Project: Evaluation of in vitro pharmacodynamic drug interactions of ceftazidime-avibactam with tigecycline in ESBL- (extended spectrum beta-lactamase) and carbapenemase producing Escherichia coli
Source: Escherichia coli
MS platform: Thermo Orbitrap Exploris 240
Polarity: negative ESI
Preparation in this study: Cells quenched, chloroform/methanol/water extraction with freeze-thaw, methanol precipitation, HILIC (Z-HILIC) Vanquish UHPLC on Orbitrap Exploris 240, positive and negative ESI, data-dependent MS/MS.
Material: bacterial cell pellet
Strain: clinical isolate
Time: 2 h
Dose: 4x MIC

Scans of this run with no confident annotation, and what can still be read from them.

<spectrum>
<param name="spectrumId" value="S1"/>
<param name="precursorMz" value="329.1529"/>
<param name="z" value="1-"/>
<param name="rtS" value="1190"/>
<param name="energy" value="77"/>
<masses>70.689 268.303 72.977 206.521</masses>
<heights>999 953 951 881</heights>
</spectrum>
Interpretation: Ion formula probably C17H26ClO4-. This scan alone may not settle the call. Some main peaks are unassigned, so the spectrum may be mixed.

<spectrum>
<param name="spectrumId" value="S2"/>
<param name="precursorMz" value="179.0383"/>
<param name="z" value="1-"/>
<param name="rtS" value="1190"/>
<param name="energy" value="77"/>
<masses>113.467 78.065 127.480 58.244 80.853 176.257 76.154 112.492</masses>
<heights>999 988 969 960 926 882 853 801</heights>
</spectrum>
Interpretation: Composition C6H11O4S-; not identified further. This scan alone may not settle the call. Some main peaks are unassigned, so the spectrum may be mixed.

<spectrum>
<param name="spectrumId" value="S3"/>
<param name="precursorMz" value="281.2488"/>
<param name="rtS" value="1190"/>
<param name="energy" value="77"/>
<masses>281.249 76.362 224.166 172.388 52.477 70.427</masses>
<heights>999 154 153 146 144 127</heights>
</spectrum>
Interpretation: Composition C18H33O2-; not identified further. This scan alone may not settle the call.

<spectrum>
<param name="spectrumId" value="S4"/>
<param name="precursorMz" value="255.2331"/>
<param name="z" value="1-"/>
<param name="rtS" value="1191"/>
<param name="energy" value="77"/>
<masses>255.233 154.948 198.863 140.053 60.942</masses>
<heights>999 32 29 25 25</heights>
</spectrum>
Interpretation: Composition C16H31O2-; not identified further.

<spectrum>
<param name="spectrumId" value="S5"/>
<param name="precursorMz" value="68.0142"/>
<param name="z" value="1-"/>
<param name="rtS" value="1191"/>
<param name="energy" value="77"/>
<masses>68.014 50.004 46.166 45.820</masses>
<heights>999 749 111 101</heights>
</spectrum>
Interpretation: Ion C3H2NO-, likely [M-H]- of C3H3NO; structure open. This scan alone may not settle the call. (p = 0.84).
Peak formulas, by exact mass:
  50.004 = C3N- (loss of H2O)
  68.014 = C3H2NO- (precursor)
Candidates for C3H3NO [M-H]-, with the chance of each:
  Propiolamide, C#CC(N)=O, p=0.30
  2-aminocycloprop-2-en-1-one, Nc1cc1=O, p=0.21
  3-iminoprop-2-enal, N=C=CC=O, p=0.06
  something else, p=0.43

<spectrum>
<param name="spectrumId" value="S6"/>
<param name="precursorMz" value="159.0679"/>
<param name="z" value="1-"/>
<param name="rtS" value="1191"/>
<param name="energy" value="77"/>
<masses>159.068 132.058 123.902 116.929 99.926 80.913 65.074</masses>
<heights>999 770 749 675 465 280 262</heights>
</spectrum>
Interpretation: Composition C8H7N4-; not identified further. This scan alone may not settle the call. Some main peaks are unassigned, so the spectrum may be mixed. The spectrum may be mixed.

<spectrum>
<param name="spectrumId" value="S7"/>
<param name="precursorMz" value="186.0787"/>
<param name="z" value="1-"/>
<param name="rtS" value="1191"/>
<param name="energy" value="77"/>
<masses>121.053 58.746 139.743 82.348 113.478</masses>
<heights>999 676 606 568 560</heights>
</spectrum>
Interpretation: Composition C9H8N5-; not identified further. This scan alone may not settle the call. Some main peaks are unassigned, so the spectrum may be mixed.

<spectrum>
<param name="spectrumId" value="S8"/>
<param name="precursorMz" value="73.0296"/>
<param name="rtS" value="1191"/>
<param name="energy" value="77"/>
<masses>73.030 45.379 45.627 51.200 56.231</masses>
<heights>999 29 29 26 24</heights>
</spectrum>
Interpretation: Composition C3H5O2-; not identified further. This scan alone may not settle the call.

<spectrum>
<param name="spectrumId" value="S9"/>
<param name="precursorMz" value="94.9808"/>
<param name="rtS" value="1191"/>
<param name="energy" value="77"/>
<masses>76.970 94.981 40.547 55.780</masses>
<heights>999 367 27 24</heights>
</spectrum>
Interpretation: Composition CH3O3S-; not identified further. This scan alone may not settle the call. (p = 0.98).
Peak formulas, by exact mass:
  76.970 = CHO2S- (loss of H2O)
  94.981 = CH3O3S- (precursor)
Candidates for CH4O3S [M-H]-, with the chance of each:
  Methanesulfonic acid, CS(=O)(=O)O, p=0.22
  C=S(=O)(O)O, p=0.05
  something else, p=0.73

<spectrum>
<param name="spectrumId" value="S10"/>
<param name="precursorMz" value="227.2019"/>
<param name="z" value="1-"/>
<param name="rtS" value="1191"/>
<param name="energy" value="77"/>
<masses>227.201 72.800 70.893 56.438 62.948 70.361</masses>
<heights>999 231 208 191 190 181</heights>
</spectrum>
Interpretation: Composition C14H27O2-; not identified further. This scan alone may not settle the call. Some main peaks are unassigned, so the spectrum may be mixed.

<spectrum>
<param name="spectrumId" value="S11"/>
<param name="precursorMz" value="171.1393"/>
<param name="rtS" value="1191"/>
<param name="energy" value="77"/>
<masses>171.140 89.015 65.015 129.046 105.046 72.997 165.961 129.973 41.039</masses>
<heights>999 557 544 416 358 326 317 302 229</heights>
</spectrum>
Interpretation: Ion C10H19O2-, likely [M-H]- of C10H20O2; structure open. Some main peaks are unassigned, so the spectrum may be mixed.

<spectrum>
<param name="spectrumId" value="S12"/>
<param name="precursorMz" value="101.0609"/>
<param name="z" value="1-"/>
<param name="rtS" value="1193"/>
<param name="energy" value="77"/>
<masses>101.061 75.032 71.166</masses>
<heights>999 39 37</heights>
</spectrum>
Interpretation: Composition C5H9O2-; not identified further. This scan alone may not settle the call.

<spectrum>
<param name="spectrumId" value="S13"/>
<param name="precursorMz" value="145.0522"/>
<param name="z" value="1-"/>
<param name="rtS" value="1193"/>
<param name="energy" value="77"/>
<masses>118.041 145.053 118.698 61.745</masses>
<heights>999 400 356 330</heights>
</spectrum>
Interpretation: Ion C7H5N4-, likely [M-H]- of C7H6N4; structure open. This scan alone may not settle the call. (p = 0.86).
Peak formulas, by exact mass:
  118.041 = C6H4N3- (loss of HCN)
  145.053 = C7H5N4- (precursor)

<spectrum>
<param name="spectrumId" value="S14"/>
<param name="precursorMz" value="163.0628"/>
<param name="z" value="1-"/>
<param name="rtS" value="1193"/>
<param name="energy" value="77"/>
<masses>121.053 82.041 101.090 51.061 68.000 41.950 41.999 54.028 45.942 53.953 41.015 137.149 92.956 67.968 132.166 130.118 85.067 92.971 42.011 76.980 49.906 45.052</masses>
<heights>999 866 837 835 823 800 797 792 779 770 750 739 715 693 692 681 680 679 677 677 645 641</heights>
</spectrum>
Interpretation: Composition C7H7N4O-; not identified further. This scan alone may not settle the call. Some main peaks are unassigned, so the spectrum may be mixed.

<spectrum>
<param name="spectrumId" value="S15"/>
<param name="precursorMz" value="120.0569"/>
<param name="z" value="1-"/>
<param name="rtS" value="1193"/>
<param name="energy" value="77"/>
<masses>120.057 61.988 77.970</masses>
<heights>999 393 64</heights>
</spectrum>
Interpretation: Composition C6H6N3-; not identified further. This scan alone may not settle the call. The spectrum may be mixed.

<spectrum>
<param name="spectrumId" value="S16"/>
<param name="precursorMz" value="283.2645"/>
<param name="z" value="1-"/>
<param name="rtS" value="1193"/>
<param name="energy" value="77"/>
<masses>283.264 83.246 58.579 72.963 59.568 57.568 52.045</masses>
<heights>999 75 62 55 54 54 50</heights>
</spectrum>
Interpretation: Composition C18H35O2-; not identified further. This scan alone may not settle the call.

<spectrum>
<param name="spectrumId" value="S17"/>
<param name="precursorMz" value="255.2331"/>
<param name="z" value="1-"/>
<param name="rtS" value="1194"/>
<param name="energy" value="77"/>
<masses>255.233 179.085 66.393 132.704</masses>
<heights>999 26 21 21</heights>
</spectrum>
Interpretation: Composition C16H31O2-; not identified further. This scan alone may not settle the call.

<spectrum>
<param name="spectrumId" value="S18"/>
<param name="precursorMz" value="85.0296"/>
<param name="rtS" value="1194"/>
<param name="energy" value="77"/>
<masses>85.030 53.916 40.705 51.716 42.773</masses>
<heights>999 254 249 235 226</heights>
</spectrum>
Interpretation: Ion formula probably C4H5O2-. This scan alone may not settle the call.

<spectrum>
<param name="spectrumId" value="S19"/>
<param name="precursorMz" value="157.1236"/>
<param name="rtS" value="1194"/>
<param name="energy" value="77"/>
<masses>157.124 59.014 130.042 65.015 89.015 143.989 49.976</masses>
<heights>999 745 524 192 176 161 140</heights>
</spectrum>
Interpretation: Ion C9H17O2-, likely [M-H]- of C9H18O2; structure open. The spectrum may be mixed.
